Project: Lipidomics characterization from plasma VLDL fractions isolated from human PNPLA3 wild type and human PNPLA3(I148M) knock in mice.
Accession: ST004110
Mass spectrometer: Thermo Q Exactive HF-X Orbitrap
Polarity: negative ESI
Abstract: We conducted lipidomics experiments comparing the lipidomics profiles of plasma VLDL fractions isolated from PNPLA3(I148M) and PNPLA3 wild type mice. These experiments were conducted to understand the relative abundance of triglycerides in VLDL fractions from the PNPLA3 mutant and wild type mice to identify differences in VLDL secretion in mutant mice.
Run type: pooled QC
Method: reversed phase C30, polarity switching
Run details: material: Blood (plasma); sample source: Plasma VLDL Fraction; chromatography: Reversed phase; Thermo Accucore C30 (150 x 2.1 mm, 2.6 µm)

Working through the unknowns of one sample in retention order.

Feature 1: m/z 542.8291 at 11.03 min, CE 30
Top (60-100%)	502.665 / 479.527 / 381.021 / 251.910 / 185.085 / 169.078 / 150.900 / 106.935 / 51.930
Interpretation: Likely inorganic or metal-containing ion. Estimated probability 0.65. The spectrum may be mixed.

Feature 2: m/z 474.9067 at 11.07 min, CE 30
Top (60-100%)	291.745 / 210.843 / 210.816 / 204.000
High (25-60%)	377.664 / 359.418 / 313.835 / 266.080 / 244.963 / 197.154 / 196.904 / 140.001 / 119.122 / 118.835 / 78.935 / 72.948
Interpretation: Likely inorganic or metal-containing ion. Estimated probability 0.65. The spectrum may be mixed.

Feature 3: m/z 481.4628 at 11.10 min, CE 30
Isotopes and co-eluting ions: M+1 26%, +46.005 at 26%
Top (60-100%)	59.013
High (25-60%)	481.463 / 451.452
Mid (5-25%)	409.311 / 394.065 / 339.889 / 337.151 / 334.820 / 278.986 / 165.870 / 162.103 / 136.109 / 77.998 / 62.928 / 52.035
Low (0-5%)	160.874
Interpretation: Precursor loses CH2O to 451.452. Formula: undetermined. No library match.
